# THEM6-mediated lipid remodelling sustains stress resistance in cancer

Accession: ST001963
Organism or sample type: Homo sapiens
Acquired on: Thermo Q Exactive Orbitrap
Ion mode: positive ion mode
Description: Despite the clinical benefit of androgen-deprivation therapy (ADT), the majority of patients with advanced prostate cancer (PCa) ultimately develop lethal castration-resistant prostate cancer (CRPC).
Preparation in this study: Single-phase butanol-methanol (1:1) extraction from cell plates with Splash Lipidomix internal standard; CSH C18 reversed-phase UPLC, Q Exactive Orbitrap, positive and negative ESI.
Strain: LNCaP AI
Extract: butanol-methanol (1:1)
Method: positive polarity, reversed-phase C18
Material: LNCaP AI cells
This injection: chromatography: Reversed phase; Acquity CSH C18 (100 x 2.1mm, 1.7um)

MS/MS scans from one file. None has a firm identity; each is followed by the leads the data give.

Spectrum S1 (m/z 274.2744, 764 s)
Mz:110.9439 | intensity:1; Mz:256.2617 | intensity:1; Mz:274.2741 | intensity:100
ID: Composition C16H36NO2+; not identified further. This scan alone may not settle the call.

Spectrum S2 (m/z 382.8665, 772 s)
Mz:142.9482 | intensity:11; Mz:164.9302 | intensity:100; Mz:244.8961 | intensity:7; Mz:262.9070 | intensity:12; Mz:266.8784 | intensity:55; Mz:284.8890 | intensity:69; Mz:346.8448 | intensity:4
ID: Reads as inorganic or metal-containing ion. Confidence 0.80.

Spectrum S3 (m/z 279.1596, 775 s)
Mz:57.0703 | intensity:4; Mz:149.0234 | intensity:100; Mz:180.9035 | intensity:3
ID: Ion C16H23O4+, likely [M+H]+ of C16H22O4; structure open. Likely class: Benzene and substituted derivatives. Confidence 0.77.
Chance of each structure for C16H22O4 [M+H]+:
Dibutyl phthalate, CCCCOC(=O)c1ccccc1C(=O)OCCCC: 0.47
Octyl hydrogen phthalate, CCCCCCCCOC(=O)c1ccccc1C(=O)O: 0.10
Diisobutyl phthalate, CC(C)COC(=O)c1ccccc1C(=O)OCC(C)C: 0.07
Butyl isobutyl phthalate, CCCCOC(=O)c1ccccc1C(=O)OCC(C)C: 0.05
other: 0.31
Peak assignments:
149.0234 C8H5O3+

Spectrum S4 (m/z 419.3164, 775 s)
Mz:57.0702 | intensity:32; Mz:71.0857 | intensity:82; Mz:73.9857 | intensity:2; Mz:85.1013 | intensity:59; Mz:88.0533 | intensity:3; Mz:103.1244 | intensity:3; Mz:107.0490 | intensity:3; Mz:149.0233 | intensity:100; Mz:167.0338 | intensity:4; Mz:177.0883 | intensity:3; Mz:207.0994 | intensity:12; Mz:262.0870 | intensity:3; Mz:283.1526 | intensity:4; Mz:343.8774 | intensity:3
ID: Ranked ion formulas (unconfirmed): C26H43O4+, score 0.89. If C26H43O4+: peaks explained: 167.0338 C8H7O4+, 149.0233 C8H5O3+, 85.1013 C6H13+, 71.0857 C5H11+, 57.0702 C4H9+. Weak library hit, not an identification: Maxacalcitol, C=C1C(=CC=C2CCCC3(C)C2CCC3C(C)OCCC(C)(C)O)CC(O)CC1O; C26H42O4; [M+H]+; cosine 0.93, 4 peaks.

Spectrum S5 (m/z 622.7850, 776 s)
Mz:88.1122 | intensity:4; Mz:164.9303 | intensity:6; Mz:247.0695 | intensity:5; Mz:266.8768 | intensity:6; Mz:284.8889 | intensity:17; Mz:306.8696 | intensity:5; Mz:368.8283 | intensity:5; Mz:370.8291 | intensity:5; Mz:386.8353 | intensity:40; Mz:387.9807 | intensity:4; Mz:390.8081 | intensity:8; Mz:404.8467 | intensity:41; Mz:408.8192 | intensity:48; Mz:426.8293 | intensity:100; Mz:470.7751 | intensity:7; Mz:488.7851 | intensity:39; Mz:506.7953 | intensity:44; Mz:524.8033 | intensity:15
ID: Reads as inorganic or metal-containing ion. Confidence 0.80.

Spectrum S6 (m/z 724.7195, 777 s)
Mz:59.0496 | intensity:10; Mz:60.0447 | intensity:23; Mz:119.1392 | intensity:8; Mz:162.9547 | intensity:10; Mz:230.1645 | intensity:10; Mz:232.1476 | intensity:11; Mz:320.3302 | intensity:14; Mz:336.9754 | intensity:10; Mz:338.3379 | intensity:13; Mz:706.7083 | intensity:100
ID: A weak lead: Cer 46:0;O3, C46H93NO4, [M+H]+. Confidence 0.55.
Peak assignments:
706.7083 C46H92NO3+ (H2O lost)
320.3302 C22H42N+
60.0447 C2H6NO+
59.0496 C3H7O+

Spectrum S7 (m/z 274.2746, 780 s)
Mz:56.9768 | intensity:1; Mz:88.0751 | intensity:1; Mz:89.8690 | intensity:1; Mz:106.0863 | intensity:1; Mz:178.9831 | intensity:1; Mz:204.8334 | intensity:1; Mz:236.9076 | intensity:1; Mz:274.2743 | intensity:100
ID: Composition C16H36NO2+; not identified further.

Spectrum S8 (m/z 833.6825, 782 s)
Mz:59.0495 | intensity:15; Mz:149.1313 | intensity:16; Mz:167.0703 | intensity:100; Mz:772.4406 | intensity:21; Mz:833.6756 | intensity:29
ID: Best ion formula, uncertain: C58H89O3+. Confidence 0.53.
Chance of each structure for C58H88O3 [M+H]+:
COC1=CC(=O)C(CC=C(C)CCC=C(C)CCC=C(C)CCC=C(C)CCC=C(C)CCC=C(C)CCC=C(C)CCC=C(C)CCC=C(C)CCC=C(C)C)=C(C)C1=O: 0.30
2-decaprenyl-6-methoxy-3-methyl-1,4-benzoquinone, COC1=CC(=O)C(C)=C(CC=C(C)CCC=C(C)CCC=C(C)CCC=C(C)CCC=C(C)CCC=C(C)CCC=C(C)CCC=C(C)CCC=C(C)CCC=C(C)C)C1=O: 0.07
other: 0.63
Peak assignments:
833.6756 C58H89O3+ precursor
167.0703 C9H11O3+
59.0495 C3H7O+
